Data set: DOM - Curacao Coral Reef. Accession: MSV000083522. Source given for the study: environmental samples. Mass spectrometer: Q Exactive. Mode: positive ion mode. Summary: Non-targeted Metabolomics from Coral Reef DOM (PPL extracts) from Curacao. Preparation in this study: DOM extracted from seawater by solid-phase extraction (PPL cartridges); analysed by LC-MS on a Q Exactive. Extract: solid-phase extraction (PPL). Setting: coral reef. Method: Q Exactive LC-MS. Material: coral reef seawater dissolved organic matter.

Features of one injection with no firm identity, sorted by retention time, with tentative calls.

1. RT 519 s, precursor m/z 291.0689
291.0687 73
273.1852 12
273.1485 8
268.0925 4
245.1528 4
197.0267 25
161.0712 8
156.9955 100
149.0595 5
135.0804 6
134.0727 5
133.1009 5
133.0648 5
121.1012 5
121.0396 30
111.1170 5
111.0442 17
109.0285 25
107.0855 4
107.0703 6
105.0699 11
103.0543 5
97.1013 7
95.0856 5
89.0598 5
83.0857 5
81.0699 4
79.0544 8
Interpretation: [M+H]+ of C15H14O4S; a weak lead is 4-((4-(Allyloxy)phenyl)sulfonyl)phenol, C=CCOc1ccc(S(=O)(=O)c2ccc(O)cc2)cc1 or something close to it. (p = 0.54).
Possible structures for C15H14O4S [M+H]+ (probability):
0.18 4-((4-(Allyloxy)phenyl)sulfonyl)phenol, C=CCOc1ccc(S(=O)(=O)c2ccc(O)cc2)cc1
0.10 4-(4-hydroxyphenyl)sulfonyl-2-prop-2-enylphenol, C=CCc1cc(S(=O)(=O)c2ccc(O)cc2)ccc1O
0.72 other
Fragment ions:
291.0687 = C15H15O4S+ (precursor)
197.0267 = C9H9O3S+ (C6H6O lost)
156.9955 = C6H5O3S+ (C9H10O lost)
149.0595 = C9H9O2+ (C6H6O2S lost)
135.0804 = C9H11O+ (C6H4O3S lost)
133.0648 = C9H9O+ (C6H6O3S lost)
111.0442 = C6H7O2+ (C9H8O2S lost)
109.0285 = C6H5O2+ (C9H10O2S lost)
107.0855 = C8H11+ (C7H4O4S lost)
105.0699 = C8H9+ (C7H6O4S lost)
103.0543 = C8H7+ (C7H8O4S lost)
95.0856 = C7H11+ (C8H4O4S lost)
81.0699 = C6H9+
79.0544 = C6H7+

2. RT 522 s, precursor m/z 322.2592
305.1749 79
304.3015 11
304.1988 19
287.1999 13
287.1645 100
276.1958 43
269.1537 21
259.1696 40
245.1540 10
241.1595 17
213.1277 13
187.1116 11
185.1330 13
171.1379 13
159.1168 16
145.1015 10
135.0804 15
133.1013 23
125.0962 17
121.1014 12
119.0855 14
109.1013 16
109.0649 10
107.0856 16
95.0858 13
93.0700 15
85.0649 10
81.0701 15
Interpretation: Best ion formula, uncertain: C16H36NO5+. This scan alone may not settle the call.

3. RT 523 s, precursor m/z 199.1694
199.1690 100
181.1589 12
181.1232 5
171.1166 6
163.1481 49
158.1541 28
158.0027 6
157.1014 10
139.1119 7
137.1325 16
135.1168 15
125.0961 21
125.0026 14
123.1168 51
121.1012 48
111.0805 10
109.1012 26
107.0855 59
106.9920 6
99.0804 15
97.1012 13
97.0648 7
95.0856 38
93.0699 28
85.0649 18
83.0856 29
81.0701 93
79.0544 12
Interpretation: Likely formula C12H22O2 ([M+H]+, ion C12H23O2+). (p = 0.82).
Fragment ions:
199.1690 = C12H23O2+ (precursor)
181.1589 = C12H21O+ (H2O lost)
163.1481 = C12H19+ (2 H2O lost)
139.1119 = C9H15O+ (C3H8O lost)
137.1325 = C10H17+ (C2H6O2 lost)
135.1168 = C10H15+ (C2H8O2 lost)
125.0961 = C8H13O+ (C4H10O lost)
123.1168 = C9H15+ (C3H8O2 lost)
121.1012 = C9H13+ (C3H10O2 lost)
111.0805 = C7H11O+ (C5H12O lost)
109.1012 = C8H13+ (C4H10O2 lost)
107.0855 = C8H11+ (C4H12O2 lost)
99.0804 = C6H11O+ (C6H12O lost)
97.1012 = C7H13+ (C5H10O2 lost)
97.0648 = C6H9O+ (C6H14O lost)
95.0856 = C7H11+ (C5H12O2 lost)
93.0699 = C7H9+ (C5H14O2 lost)
85.0649 = C5H9O+ (C7H14O lost)
83.0856 = C6H11+ (C6H12O2 lost)
81.0701 = C6H9+ (C6H14O2 lost)
79.0544 = C6H7+ (C6H16O2 lost)
